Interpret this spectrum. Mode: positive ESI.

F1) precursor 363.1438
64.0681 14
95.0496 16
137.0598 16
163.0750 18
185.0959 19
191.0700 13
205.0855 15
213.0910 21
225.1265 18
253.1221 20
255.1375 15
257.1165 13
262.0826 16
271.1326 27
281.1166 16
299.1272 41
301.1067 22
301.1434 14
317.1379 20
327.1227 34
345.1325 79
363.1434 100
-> By mass alone: 95.0496 C6H7O+. tR 97 s.

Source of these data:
Source: Euphorbiaceae
MS platform: Q-Exactive Plus
Preparation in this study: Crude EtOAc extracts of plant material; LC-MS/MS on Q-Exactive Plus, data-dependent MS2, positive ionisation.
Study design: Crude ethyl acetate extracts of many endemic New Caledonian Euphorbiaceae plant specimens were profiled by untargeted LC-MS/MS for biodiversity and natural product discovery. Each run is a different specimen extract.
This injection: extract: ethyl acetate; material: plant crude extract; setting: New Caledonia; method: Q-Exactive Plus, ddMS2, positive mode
Title: New Caledonian Euphorbiaceae part2
